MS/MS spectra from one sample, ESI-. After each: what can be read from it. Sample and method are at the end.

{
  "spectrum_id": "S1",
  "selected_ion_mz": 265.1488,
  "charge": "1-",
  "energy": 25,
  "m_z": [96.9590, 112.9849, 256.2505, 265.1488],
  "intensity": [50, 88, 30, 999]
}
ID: Best ion formula, uncertain: C12H25O4S-. Eluted at 980 s.

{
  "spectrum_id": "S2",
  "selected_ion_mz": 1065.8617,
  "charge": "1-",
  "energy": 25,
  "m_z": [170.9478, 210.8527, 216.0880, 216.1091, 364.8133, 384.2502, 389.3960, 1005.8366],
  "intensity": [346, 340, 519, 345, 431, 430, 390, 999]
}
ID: Ion formula C62H118N2O9P-; adduct and structure open. This scan alone may not settle the call. Eluted at 983 s.

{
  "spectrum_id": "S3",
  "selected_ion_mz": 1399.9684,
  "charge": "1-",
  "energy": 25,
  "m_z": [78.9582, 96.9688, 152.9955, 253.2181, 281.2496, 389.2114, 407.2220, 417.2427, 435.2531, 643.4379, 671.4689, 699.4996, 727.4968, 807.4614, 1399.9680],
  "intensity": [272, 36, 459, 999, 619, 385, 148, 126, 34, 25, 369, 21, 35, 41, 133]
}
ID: Best ion formula, uncertain: C77H141O17P2-. This scan alone may not settle the call. Confidence 0.69. Eluted at 979 s.
Peaks:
152.9955 C3H6O5P-
253.2181 C16H29O2-
281.2496 C18H33O2-
389.2114 C19H34O6P-
407.2220 C19H36O7P-
417.2427 C21H38O6P-
1399.9680 C77H141O17P2- precursor

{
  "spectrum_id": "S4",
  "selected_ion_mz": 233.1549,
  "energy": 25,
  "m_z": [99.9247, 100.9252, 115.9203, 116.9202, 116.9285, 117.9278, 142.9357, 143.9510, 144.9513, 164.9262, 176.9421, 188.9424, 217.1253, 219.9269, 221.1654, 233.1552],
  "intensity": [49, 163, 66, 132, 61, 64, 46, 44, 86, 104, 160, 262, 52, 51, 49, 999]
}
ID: Reads as inorganic or metal-containing ion. This scan alone may not settle the call. Confidence 0.78. Eluted at 984 s.

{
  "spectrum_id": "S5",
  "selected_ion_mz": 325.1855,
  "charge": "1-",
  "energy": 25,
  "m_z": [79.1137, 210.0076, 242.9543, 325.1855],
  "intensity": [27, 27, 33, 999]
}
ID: Best ion formula, uncertain: C18H29O3S-. Eluted at 980 s.

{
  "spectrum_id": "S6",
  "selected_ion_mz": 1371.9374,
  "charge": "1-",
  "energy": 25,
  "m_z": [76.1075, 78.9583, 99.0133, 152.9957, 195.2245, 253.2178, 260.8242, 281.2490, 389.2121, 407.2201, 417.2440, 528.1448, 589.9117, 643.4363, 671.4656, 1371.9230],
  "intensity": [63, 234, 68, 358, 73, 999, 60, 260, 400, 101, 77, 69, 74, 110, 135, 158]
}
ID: Best ion formula, uncertain: C75H137O17P2-. Confidence 0.61. Eluted at 983 s.
Peaks:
152.9957 C3H6O5P-
253.2178 C16H29O2-
281.2490 C18H33O2-
389.2121 C19H34O6P-
417.2440 C28H33O3-
1371.9230 C75H137O17P2- precursor

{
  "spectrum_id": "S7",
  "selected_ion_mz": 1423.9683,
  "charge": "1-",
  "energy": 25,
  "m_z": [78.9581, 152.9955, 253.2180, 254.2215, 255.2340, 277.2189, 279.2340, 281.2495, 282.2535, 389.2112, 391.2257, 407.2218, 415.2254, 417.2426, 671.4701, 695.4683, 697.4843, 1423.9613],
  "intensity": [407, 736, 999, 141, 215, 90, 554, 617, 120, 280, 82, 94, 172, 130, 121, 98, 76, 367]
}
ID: Best ion formula, uncertain: C79H141O17P2-. Confidence 0.72. Eluted at 978 s.
Peaks:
152.9955 C3H6O5P-
253.2180 C16H29O2-
255.2340 C16H31O2-
277.2189 C18H29O2-
279.2340 C18H31O2-
281.2495 C18H33O2-
389.2112 C19H34O6P-
391.2257 C19H36O6P-
407.2218 C19H36O7P-
417.2426 C21H38O6P-
1423.9613 C79H141O17P2- precursor

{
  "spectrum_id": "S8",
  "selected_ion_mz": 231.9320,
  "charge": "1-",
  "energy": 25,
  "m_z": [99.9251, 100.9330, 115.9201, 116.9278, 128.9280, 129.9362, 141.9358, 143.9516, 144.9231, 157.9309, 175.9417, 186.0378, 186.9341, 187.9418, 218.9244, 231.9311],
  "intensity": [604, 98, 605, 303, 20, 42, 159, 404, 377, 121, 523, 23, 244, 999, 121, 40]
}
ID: Reads as inorganic or metal-containing ion. Confidence 0.80. Eluted at 982 s.

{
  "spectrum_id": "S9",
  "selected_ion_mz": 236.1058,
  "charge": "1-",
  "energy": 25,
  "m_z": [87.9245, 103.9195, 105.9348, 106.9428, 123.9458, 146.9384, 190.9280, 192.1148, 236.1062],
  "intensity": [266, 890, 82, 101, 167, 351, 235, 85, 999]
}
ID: Reads as inorganic or metal-containing ion. Confidence 0.80. The spectrum may be mixed. Eluted at 982 s.

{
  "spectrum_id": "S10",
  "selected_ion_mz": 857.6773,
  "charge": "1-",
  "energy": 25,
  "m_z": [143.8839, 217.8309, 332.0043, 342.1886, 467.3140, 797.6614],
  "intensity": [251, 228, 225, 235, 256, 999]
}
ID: Best ion formula, uncertain: C48H94N2O8P-. This scan alone may not settle the call. Eluted at 981 s.

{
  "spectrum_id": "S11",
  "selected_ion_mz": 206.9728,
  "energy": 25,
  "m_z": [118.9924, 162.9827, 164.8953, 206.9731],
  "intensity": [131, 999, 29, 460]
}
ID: Reads as inorganic or metal-containing ion. Confidence 0.80. Eluted at 983 s.

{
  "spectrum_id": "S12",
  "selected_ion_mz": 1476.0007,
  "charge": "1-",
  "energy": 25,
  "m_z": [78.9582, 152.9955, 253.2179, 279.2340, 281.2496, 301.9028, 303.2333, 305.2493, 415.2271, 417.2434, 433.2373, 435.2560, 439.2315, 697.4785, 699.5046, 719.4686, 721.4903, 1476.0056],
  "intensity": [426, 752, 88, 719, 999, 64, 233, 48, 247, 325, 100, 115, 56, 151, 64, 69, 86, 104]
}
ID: Best ion formula, uncertain: C83H145O17P2-. Confidence 0.80. Eluted at 984 s.
Peaks:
152.9955 C3H6O5P-
253.2179 C16H29O2-
279.2340 C18H31O2-
281.2496 C18H33O2-
303.2333 C20H31O2-
305.2493 C20H33O2-
415.2271 C21H36O6P-
417.2434 C21H38O6P-
433.2373 C21H38O7P-
435.2560 C28H35O4-
1476.0056 C83H145O17P2- precursor

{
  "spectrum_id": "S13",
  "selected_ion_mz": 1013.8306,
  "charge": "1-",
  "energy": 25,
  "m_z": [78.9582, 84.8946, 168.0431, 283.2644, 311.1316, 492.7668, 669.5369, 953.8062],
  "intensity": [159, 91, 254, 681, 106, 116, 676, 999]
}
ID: Likely formula C57H113N2O7P ([M+HCOO]-, ion C58H114N2O9P-). Confidence 0.89. Eluted at 984 s.
Peaks:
168.0431 C4H11NO4P-
283.2644 C18H35O2-
669.5369 C38H74N2O5P-
953.8062 C56H110N2O7P- (loss of C2H4O2)
Ranked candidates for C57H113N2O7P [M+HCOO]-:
CCCCCCCCCCCCCC=CC(OC(=O)CCCCCCCCCCCCCCCCC)C(COP(=O)([O-])OCC[N+](C)(C)C)NC(=O)CCCCCCCCCCCCCCC (23%)
CCCCCCCCCCCC=CC(OC(=O)CCCCCCCCCCCCCCCCC)C(COP(=O)([O-])OCC[N+](C)(C)C)NC(=O)CCCCCCCCCCCCCCCCC (11%)
CCCCCCCCCCCCC=CC(OC(=O)CCCCCCCCCCCCCCCCC)C(COP(=O)([O-])OCC[N+](C)(C)C)NC(=O)CCCCCCCCCCCCCCCC (3%)
none of these (63%)

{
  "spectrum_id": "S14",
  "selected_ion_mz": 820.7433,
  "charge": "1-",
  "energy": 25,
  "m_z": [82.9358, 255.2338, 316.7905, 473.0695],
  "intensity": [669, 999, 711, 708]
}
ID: Best ion formula, uncertain: C51H98NO6-. Much of the strong signal is not assigned to this ion. Eluted at 982 s.

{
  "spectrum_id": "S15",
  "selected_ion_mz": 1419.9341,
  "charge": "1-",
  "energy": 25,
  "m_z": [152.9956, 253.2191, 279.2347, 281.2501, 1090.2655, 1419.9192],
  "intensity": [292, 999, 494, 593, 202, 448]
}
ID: Best ion formula, uncertain: C77H138NaO17P2-. Another ion of the same compound would help confirm this. Confidence 0.58. Eluted at 979 s.
Peaks:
253.2191 C16H29O2-
279.2347 C18H31O2-
281.2501 C18H33O2-
1419.9192 C77H138NaO17P2- precursor

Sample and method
Organism: Homo sapiens
MS platform: ABI Sciex 6600 TripleTOF
Genotype: wild type
Strain: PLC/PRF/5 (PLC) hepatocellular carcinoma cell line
Material: Cultured cells
Sample: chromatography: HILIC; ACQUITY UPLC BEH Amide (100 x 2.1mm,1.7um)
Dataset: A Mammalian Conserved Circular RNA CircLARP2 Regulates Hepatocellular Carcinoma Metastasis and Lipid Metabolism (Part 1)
